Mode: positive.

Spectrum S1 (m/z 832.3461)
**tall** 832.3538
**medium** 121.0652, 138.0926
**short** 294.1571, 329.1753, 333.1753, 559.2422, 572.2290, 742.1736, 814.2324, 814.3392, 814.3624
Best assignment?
Mass differences fit H2O to 814.3392. Fragments with one fitting formula: 138.0926 C8H12NO+. RT 97 s.

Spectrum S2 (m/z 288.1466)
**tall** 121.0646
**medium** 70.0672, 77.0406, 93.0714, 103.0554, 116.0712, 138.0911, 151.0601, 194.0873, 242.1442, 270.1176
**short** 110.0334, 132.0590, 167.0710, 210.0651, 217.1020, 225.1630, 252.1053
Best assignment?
Fragments with one fitting formula: 116.0712 C5H10NO2+, 103.0554 C8H7+. RT 96 s.

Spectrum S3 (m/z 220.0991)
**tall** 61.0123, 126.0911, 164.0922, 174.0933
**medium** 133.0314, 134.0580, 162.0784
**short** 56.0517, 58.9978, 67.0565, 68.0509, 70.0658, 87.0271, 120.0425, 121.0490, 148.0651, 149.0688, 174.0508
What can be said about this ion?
Likely formula C9H17NO3S ([M+H]+, ion C9H18NO3S+). RT 103 s.

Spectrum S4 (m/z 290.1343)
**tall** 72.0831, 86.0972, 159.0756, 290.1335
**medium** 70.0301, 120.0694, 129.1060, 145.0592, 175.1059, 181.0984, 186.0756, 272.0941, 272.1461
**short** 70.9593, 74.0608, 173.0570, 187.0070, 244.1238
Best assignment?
Fragments with one fitting formula: 86.0972 C5H12N+, 74.0608 C3H8NO+. Possible markers: 86.0972 (leucine or isoleucine immonium). RT 105 s.

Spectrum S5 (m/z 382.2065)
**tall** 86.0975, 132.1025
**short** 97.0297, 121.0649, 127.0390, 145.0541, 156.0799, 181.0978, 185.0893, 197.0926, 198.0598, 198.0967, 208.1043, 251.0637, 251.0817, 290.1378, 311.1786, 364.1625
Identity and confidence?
Fragments with one fitting formula: 97.0297 C5H5O2+, 86.0975 C5H12N+. Possible markers: 86.0975 (leucine or isoleucine immonium). RT 100 s.

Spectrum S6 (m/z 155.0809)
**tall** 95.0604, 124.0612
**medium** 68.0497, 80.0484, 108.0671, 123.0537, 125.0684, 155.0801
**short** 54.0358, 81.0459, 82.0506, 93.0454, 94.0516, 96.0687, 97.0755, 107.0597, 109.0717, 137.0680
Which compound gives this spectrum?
Mass differences fit C2H4O2 to 95.0604, C2H5NO2 to 80.0484. Fragments with one fitting formula: 95.0604 C5H7N2+, 81.0459 C4H5N2+, 68.0497 C4H6N+. RT 105 s.

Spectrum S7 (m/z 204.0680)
**tall** 115.0215 [C5H7OS+ (C3H7NO2 lost)]
**medium** 58.9969
**short** 53.0405, 55.0575, 79.0574, 81.0348 [C5H5O+], 85.0116 [C4H5S+], 87.0271 [C4H7S+], 94.0707, 97.0116 [C5H5S+], 113.0431 [C6H9S+ (C2H5NO3 lost)], 129.0629, 133.0557, 140.0519 [C7H10NS+ (CH2O2 + H2O lost)], 146.0731, 158.1187, 161.0786, 176.0695
Identity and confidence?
Best ion formula, uncertain: C8H14NO3S+. (p = 0.60). RT 103 s.

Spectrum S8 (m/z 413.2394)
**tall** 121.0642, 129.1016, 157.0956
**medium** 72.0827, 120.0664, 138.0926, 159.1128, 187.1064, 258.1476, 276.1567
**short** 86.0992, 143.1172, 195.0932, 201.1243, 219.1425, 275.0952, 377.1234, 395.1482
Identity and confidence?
Fragments with one fitting formula: 138.0926 C8H12NO+, 120.0664 C4H10NO3+. RT 96 s.

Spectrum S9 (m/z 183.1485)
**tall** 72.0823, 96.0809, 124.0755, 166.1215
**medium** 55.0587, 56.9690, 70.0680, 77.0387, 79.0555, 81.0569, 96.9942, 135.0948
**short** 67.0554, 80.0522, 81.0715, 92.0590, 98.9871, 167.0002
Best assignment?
Likely formula C10H18N2O ([M+H]+, ion C10H19N2O+). RT 105 s.

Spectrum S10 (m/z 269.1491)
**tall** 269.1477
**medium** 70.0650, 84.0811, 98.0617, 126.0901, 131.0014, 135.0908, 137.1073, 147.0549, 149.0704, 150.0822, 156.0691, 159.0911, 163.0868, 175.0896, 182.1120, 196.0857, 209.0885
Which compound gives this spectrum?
Mass differences fit C5H8O4 to 137.1073. Fragments with one fitting formula: 137.1073 C8H13N2+, 84.0811 C5H10N+, 70.0650 C4H8N+. Possible markers: 84.0811 (lysine or pipecolate immonium), 70.0650 (proline immonium). RT 105 s.

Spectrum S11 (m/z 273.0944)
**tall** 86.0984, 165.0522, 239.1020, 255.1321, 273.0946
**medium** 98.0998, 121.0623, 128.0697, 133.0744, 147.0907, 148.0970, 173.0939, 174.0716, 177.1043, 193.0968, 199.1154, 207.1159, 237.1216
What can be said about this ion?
Unknown. RT 100 s.

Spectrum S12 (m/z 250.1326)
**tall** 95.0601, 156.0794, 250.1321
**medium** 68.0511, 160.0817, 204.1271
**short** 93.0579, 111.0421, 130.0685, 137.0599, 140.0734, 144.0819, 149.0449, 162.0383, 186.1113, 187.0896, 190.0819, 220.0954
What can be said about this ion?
Mass differences fit CH2O2 to 204.1271. Fragments with one fitting formula: 144.0819 C10H10N+, 95.0601 C5H7N2+. RT 102 s.

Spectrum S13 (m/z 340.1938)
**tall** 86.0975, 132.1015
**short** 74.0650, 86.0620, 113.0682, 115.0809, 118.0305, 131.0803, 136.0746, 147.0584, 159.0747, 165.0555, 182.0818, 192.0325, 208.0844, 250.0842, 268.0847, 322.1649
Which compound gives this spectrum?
Formula candidates: C18H30NO3S+, score 0.44. Fragments with one fitting formula: 86.0975 C5H12N+. Possible markers: 86.0975 (leucine or isoleucine immonium). RT 102 s.

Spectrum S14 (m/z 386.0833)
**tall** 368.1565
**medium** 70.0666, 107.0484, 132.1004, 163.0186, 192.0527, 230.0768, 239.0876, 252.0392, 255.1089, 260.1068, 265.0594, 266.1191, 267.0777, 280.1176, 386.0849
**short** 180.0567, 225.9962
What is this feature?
No annotation. RT 102 s.

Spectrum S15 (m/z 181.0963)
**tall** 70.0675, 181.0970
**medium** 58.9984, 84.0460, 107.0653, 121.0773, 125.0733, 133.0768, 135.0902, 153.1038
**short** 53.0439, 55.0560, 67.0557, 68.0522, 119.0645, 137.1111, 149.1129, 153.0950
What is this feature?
Best ion formula, uncertain: C9H13N2O2+. A better scan would help confirm this. Some main peaks are unassigned, so the spectrum may be mixed. RT 104 s.

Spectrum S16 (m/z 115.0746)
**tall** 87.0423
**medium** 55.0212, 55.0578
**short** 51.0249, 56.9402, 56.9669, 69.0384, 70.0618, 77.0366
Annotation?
Likely formula C6H10O2 ([M+H]+, ion C6H11O2+). Some main peaks are unassigned, so the spectrum may be mixed. RT 104 s.

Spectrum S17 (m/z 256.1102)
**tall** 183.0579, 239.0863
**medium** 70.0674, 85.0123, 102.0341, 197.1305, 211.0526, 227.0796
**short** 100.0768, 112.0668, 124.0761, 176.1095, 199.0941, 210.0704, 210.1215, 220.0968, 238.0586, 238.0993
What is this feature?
Mass differences fit H2O to 238.0993, C2H7N to 211.0526. Fragments with one fitting formula: 102.0341 C7H4N+, 100.0768 C5H10NO+. RT 103 s.

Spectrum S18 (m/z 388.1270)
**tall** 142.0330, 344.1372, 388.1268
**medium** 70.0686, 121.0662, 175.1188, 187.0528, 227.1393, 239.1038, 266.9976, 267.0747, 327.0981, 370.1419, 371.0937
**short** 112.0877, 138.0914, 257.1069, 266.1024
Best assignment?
Mass differences fit CO2 to 344.1372. Fragments with one fitting formula: 121.0662 C8H9O+. RT 101 s.

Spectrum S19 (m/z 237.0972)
**tall** 137.0462 [C5H5N4O+]
**medium** 101.0624, 110.0368 [C6H6O2+•], 119.0341
**short** 55.0566, 73.0669, 83.0498 [C5H7O+], 94.0413, 133.0779, 159.0185, 161.0728, 172.0726 [C6H10N3O3+ (C4H3N lost)], 176.0923, 178.0556, 191.1118, 219.1306, 219.1470, 237.0991 [precursor]
Which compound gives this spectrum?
[M+H]+ of C10H12N4O3; best candidate, uncertain: Didanosine, O=c1nc[nH]c2c1ncn2C1CCC(CO)O1. Class: Purine nucleosides. (p = 0.61). RT 101 s.
Possible structures for C10H12N4O3 [M+H]+ (probability): Didanosine, O=c1nc[nH]c2c1ncn2C1CCC(CO)O1 0.61; 7-[5-(hydroxymethyl)oxolan-2-yl]-1H-purin-6-one, O=c1[nH]cnc2ncn(C3CCC(CO)O3)c12 0.04; 9-[(3S,5S)-5-(hydroxymethyl)oxolan-3-yl]-1H-purin-6-one, O=c1[nH]cnc2c1ncn2C1COC(CO)C1 0.04; something else 0.31

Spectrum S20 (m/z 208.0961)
**tall** 127.0535 [C10H7+ (CH7NO3 lost)], 145.0641 [C10H9O+ (CH5NO2 lost)], 162.0880
**medium** 91.0541 [C7H7+], 115.0547 [C9H7+ (C2H7NO3 lost)], 160.0746, 208.0926
**short** 65.0407, 77.0405, 117.0686, 119.0354, 119.0825, 133.0537, 135.0676 [C8H9NO+•], 135.0814 [C9H11O+ (C2H3NO2 lost)], 136.0729, 146.0585, 147.0703
What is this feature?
Likely formula C11H13NO3 ([M+H]+, ion C11H14NO3+). A better scan would help confirm this. (p = 0.88). RT 101 s.

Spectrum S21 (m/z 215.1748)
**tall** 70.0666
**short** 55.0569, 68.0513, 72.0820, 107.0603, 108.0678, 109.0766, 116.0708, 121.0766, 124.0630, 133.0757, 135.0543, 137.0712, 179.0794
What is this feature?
Likely formula C11H22N2O2 ([M+H]+, ion C11H23N2O2+). RT 97 s.

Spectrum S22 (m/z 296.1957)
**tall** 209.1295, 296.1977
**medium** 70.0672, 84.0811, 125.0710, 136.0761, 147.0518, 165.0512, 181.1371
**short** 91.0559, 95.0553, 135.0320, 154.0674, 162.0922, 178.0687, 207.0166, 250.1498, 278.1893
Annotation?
Fragments with one fitting formula: 84.0811 C5H10N+. Possible markers: 84.0811 (lysine or pipecolate immonium). RT 103 s.

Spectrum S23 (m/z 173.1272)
**tall** 72.0451 [C3H6NO+], 72.0818 [C4H10N+], 114.0923 [C6H12NO+ (C2H5NO lost)]
**medium** 90.9042, 131.1208
**short** 55.0565, 70.0681, 71.9504, 75.0235, 83.0512, 84.0444, 86.0954 [C5H12N+ (C3H5NO2 lost)], 96.9997, 98.9725, 104.0467, 113.1121, 131.9265, 157.0754
Identity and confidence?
Best ion formula, uncertain: C8H17N2O2+. The call may need more than this one scan. (p = 0.64). RT 104 s.

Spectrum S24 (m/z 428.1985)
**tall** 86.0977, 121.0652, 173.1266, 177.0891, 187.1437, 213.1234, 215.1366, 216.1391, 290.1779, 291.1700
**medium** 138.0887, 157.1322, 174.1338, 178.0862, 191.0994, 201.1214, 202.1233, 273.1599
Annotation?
Fragments with one fitting formula: 86.0977 C5H12N+. Possible markers: 86.0977 (leucine or isoleucine immonium). RT 96 s.

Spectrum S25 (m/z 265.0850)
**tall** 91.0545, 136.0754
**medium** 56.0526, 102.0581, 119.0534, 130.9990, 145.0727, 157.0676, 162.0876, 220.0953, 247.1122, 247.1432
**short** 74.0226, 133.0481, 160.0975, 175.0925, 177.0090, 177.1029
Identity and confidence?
Fragments with one fitting formula: 91.0545 C7H7+, 74.0226 C2H4NO2+. Possible markers: 91.0545 (benzyl or tropylium). RT 104 s.

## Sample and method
Source given for the study: vinegar
Instrument: Agilent 5977B,  TripleTOF5600
Run details: material: commercial vinegar
Dataset: Comprehensive Metabolomic Comparison of Five Cereal Vinegars Using Non-Targeted and Chemical Isotope Labeling LC-MS Analysis
Keywords: GC-MS, LC-MS
Repository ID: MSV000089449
